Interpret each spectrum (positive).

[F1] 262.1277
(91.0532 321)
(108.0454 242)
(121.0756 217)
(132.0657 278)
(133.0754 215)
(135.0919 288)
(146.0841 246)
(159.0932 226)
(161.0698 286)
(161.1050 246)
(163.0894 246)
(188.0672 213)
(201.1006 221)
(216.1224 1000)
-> Neutral losses: CH2O2 to 216.1224. Tentative formulas, best first: C11H20NO6+ (score 0.66, explains 53%). If right, neutral C11H19NO6, [M+H]+. Assuming C11H20NO6+: fragments: 216.1224 C10H18NO4+, 132.0657 C5H10NO3+, 108.0454 C6H6NO+, 91.0532 C7H7+. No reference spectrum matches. Retention 160 s.

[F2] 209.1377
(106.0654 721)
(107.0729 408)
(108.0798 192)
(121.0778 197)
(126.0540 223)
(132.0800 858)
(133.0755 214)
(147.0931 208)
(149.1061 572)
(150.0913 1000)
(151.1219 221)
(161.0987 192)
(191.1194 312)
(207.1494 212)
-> Low-mass fragments fit 133.0755 C8H9N2+. Formula: undetermined. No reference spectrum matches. Retention 161 s.

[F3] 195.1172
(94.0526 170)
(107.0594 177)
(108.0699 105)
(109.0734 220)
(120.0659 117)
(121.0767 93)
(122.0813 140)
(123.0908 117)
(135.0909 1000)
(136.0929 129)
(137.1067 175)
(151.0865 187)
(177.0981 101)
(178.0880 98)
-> Formula: undetermined. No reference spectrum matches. Retention 162 s.

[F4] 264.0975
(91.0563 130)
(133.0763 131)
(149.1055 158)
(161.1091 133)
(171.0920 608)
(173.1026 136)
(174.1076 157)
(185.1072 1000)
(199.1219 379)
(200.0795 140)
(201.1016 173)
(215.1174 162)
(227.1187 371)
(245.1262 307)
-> C12H14N3O4+; most likely C12H13N3O4 as [M+H]+. No structure assigned. Retention 170 s.

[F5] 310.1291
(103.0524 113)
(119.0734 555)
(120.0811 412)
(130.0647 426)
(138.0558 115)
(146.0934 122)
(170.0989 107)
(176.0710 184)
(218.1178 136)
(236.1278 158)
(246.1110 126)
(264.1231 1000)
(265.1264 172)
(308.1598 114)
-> C15H20NO6+; most likely C15H19NO6 as [M+H]+. No structure assigned. Likely class: Carboxylic acids and derivatives. (p = 0.79). Retention 174 s.
Peak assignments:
119.0734 = C8H9N+•
120.0811 = C8H10N+
130.0647 = C9H8N+
138.0558 = C7H8NO2+
176.0710 = C10H10NO2+
218.1178 = C13H16NO2+ (loss of C2H4O4)
236.1278 = C13H18NO3+ (loss of C2H2O3)
246.1110 = C14H16NO3+ (loss of CH2O2 + H2O)
264.1231 = C14H18NO4+ (loss of CH2O2)

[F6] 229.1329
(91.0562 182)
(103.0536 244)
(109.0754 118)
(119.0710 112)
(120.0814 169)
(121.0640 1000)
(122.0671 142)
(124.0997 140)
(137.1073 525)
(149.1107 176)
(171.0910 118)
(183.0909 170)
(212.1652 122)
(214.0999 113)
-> C14H17N2O+; most likely C14H16N2O as [M+H]+. No structure assigned. (p = 0.71). Retention 179 s.
Peak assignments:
103.0536 = C8H7+
109.0754 = C6H9N2+
120.0814 = C8H10N+
121.0640 = C8H9O+
137.1073 = C8H13N2+ (loss of C6H4O)
171.0910 = C11H11N2+ (loss of C3H6O)
183.0909 = C12H11N2+ (loss of C2H6O)

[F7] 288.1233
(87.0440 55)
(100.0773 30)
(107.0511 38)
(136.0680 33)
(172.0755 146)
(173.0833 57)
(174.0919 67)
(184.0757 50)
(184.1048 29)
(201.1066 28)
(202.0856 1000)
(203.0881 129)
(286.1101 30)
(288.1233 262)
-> C16H18NO4+; most likely C16H17NO4 as [M+H]+. No structure assigned. (p = 0.80). Retention 181 s.
Peak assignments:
87.0440 = C4H7O2+
172.0755 = C11H10NO+
174.0919 = C11H12NO+
184.0757 = C12H10NO+
202.0856 = C12H12NO2+ (loss of C4H6O2)
288.1233 = C16H18NO4+ (precursor)

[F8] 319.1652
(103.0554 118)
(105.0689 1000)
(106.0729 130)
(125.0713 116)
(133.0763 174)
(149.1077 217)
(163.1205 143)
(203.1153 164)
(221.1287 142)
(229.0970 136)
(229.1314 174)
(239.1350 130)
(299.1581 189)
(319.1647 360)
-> Best ion formula, uncertain: C17H23N2O4+. (p = 0.57). Retention 181 s.
Peak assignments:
103.0554 = C8H7+
105.0689 = C8H9+
125.0713 = C6H9N2O+
133.0763 = C8H9N2+
149.1077 = C9H13N2+
221.1287 = C12H17N2O2+ (loss of C5H6O2)
229.0970 = C13H13N2O2+ (loss of C4H10O2)
319.1647 = C17H23N2O4+ (precursor)

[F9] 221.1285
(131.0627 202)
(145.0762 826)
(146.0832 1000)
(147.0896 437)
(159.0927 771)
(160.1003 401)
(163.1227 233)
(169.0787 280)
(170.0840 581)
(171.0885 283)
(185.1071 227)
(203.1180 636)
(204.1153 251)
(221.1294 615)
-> C12H17N2O2+; most likely C12H16N2O2 as [M+H]+. No structure assigned. (p = 0.83). Retention 182 s.
Peak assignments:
145.0762 = C9H9N2+ (loss of C3H8O2)
146.0832 = C9H10N2+•
159.0927 = C10H11N2+ (loss of C2H6O2)
160.1003 = C10H12N2+•
163.1227 = C10H15N2+ (loss of C2H2O2)
170.0840 = C11H10N2+•
185.1071 = C12H13N2+ (loss of 2 H2O)
203.1180 = C12H15N2O+ (loss of H2O)
221.1294 = C12H17N2O2+ (precursor)

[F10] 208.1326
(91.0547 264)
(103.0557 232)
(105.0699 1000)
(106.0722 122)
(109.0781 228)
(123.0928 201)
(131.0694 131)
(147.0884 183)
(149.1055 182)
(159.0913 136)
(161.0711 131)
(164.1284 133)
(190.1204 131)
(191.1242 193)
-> The ion is C12H18NO2+. Much of the strong signal is not assigned to this ion. Retention 183 s.

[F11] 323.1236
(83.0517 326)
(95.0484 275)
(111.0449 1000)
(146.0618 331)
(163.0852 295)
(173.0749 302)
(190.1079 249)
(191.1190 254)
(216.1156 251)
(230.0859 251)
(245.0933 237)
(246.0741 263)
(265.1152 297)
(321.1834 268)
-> Best ion formula, uncertain: C15H19N2O6+. Retention 186 s.

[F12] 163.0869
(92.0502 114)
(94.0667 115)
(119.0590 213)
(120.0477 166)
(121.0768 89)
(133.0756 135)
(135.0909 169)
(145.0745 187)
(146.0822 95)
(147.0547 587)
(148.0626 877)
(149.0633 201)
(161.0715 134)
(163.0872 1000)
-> Best ion formula, uncertain: C9H11N2O+. Another ion of the same compound would help confirm this. (p = 0.63). Retention 187 s.
Peak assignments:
92.0502 = C6H6N+ (loss of C3H5NO)
121.0768 = C7H9N2+ (loss of C2H2O)
133.0756 = C8H9N2+ (loss of CH2O)
147.0547 = C8H7N2O+ (loss of CH4)
148.0626 = C8H8N2O+•
163.0872 = C9H11N2O+ (precursor)

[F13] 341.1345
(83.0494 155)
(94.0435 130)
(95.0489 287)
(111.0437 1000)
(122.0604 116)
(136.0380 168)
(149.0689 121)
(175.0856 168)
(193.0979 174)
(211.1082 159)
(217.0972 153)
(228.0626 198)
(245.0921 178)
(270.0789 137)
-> Tentative formulas, best first: C15H21N2O7+ (score 0.29, explains 87%). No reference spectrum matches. Retention 187 s.

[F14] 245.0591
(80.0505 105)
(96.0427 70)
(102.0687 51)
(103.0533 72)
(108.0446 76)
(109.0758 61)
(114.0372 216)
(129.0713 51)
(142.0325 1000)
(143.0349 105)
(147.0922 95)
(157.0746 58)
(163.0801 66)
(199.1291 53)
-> Best ion formula, uncertain: C9H13N2O4S+. (p = 0.59). Retention 188 s.
Peak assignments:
80.0505 = C5H6N+
103.0533 = C8H7+
108.0446 = C6H6NO+
109.0758 = C6H9N2+
114.0372 = C5H8NS+
142.0325 = C6H8NOS+

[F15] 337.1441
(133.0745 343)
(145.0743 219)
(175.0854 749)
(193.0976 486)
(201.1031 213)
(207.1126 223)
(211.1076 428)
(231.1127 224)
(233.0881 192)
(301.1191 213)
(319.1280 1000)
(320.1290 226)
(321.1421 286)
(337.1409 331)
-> Formula: undetermined. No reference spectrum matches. Retention 189 s.

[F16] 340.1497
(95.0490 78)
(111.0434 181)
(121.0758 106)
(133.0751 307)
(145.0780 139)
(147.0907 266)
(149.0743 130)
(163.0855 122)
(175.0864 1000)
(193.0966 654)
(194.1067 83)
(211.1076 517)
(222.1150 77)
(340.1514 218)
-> C15H22N3O6+; most likely C15H21N3O6 as [M+H]+. No structure assigned. (p = 0.81). Retention 190 s.
Peak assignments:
95.0490 = C6H7O+
111.0434 = C6H7O2+
121.0758 = C7H9N2+
133.0751 = C8H9N2+
163.0855 = C9H11N2O+
175.0864 = C10H11N2O+
193.0966 = C10H13N2O2+
211.1076 = C10H15N2O3+
340.1514 = C15H22N3O6+ (precursor)

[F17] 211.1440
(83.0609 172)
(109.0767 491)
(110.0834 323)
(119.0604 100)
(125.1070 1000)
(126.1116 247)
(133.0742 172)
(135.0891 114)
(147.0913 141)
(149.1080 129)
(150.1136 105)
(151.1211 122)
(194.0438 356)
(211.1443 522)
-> Best ion formula, uncertain: C11H19N2O2+. This spectrum alone may not be enough to confirm it. (p = 0.77). Retention 193 s.
Peak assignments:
83.0609 = C4H7N2+
109.0767 = C6H9N2+
125.1070 = C7H13N2+ (loss of C4H6O2)
149.1080 = C9H13N2+ (loss of C2H6O2)
211.1443 = C11H19N2O2+ (precursor)

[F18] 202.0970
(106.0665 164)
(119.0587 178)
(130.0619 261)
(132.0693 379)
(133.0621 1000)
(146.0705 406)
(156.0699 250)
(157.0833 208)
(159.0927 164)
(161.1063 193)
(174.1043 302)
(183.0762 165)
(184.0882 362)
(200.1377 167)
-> Best ion formula, uncertain: C11H12N3O+. Retention 196 s.

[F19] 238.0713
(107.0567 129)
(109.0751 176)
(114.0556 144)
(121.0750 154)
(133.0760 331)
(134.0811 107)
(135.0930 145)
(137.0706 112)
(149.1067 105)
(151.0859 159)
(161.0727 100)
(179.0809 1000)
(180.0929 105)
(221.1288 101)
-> Best ion formula, uncertain: C11H12NO5+. A better scan would help confirm this. Much of the strong signal is not assigned to this ion. Retention 199 s.

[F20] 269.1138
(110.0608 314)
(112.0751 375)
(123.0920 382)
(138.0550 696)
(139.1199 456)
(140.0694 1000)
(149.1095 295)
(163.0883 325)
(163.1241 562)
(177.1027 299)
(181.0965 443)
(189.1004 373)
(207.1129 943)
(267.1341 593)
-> C12H17N2O5+; most likely C12H16N2O5 as [M+H]+. No structure assigned. A better scan would help confirm this. (p = 0.75). Retention 200 s.
Peak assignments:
110.0608 = C6H8NO+
112.0751 = C6H10NO+
123.0920 = C7H11N2+
138.0550 = C7H8NO2+
140.0694 = C7H10NO2+
177.1027 = C10H13N2O+ (loss of C2H4O4)
181.0965 = C9H13N2O2+ (loss of C3H4O3)
207.1129 = C11H15N2O2+ (loss of CH2O3)

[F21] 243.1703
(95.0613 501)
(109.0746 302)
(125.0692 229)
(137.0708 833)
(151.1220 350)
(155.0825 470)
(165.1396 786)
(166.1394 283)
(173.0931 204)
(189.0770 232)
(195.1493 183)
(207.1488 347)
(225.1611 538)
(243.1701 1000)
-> Best ion formula, uncertain: C12H23N2O3+. Retention 203 s.

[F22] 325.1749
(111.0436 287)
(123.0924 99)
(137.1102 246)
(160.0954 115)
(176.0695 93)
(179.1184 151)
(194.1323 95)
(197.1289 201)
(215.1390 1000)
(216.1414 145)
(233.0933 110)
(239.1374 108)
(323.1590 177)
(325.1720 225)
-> Best ion formula, uncertain: C16H25N2O5+. (p = 0.53). Retention 204 s.
Peak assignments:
111.0436 = C6H7O2+
123.0924 = C7H11N2+
176.0695 = C10H10NO2+
179.1184 = C10H15N2O+
197.1289 = C10H17N2O2+
215.1390 = C10H19N2O3+
239.1374 = C12H19N2O3+ (loss of C4H6O2)
325.1720 = C16H25N2O5+ (precursor)
Chance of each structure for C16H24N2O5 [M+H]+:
OCc1ccc(CNC2C3COC(O3)C(N3CCCC3)C2O)o1 0.13
none of these 0.87

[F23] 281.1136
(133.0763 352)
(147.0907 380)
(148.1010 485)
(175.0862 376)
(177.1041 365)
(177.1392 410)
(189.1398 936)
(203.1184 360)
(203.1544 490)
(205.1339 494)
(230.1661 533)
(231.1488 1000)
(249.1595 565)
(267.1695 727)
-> Best ion formula, uncertain: C13H17N2O5+. Another ion of the same compound would help confirm this. Retention 204 s.

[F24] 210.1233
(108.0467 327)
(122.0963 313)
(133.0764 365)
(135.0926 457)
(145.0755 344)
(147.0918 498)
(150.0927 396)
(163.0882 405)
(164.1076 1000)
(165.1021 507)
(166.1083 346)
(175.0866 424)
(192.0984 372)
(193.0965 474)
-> Best ion formula, uncertain: C10H16N3O2+. Retention 205 s.

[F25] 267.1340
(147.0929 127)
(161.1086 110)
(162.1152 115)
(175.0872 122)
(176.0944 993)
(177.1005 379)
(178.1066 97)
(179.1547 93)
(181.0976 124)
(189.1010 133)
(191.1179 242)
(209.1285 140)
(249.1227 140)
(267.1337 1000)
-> Best ion formula, uncertain: C13H19N2O4+. (p = 0.59). Retention 207 s.
Peak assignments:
162.1152 = C10H14N2+•
175.0872 = C10H11N2O+ (loss of C3H8O3)
176.0944 = C10H12N2O+•
179.1547 = C11H19N2+ (loss of C2O4)
181.0976 = C9H13N2O2+ (loss of C4H6O2)
189.1010 = C11H13N2O+ (loss of C2H6O3)
191.1179 = C11H15N2O+ (loss of C2H4O3)
209.1285 = C11H17N2O2+ (loss of C2H2O2)
249.1227 = C13H17N2O3+ (loss of H2O)
267.1337 = C13H19N2O4+ (precursor)

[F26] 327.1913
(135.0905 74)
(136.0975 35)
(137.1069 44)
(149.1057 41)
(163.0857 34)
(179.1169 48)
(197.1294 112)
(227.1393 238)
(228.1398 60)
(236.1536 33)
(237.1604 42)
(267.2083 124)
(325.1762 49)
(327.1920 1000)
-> Tentative formulas, best first: C16H27N2O5+ (score 0.88, explains 73%). If right, neutral C16H26N2O5, [M+H]+. Assuming C16H27N2O5+: assigned ions: 237.1604 C13H21N2O2+, 227.1393 C11H19N2O3+, 197.1294 C10H17N2O2+, 179.1169 C10H15N2O+, 163.0857 C9H11N2O+, 137.1069 C8H13N2+, 136.0975 C5H14NO3+. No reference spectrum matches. Retention 208 s.

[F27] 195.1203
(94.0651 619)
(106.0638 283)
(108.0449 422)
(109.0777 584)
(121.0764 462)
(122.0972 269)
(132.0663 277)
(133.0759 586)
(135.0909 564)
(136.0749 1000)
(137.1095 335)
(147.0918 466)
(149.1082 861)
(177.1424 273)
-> Formula: undetermined. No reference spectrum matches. Retention 212 s.

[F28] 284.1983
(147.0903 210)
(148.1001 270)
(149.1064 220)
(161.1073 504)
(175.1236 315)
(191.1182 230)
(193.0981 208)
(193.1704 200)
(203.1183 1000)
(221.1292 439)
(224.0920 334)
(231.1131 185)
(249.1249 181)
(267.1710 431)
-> Best ion formula, uncertain: C14H26N3O3+. A better scan would help confirm this. (p = 0.76). Retention 213 s.
Peak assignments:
148.1001 = C9H12N2+•
149.1064 = C9H13N2+
175.1236 = C11H15N2+
191.1182 = C11H15N2O+ (loss of C3H11NO2)
193.1704 = C12H21N2+ (loss of C2H5NO3)
203.1183 = C12H15N2O+ (loss of C2H11NO2)
221.1292 = C12H17N2O2+ (loss of C2H9NO)
267.1710 = C14H23N2O3+ (loss of NH3)

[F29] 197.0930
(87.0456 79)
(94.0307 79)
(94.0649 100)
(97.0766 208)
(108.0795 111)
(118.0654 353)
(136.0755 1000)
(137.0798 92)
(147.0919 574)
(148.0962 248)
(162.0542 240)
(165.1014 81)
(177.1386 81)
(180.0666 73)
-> C9H13N2O3+; most likely C9H12N2O3 as [M+H]+. No structure assigned. (p = 0.86). Retention 214 s.
Peak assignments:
94.0649 = C6H8N+
97.0766 = C5H9N2+
108.0795 = C7H10N+ (loss of C2H3NO3)
118.0654 = C8H8N+ (loss of CH5NO3)
136.0755 = C8H10NO+ (loss of CH3NO2)
162.0542 = C9H8NO2+ (loss of H2O + NH3)
180.0666 = C9H10NO3+ (loss of NH3)

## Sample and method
Organism: Solanum tuberosum
Mass spectrometer: maXis Impact
Treatment: Chips
Strain: Russet Burbank
Method: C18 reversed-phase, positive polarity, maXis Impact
Material: potato tuber
Flesh color: White
Study: Potato Metabolites - C18-LC-MS/MS - Positive Polarity
Keywords: Potato metabolites
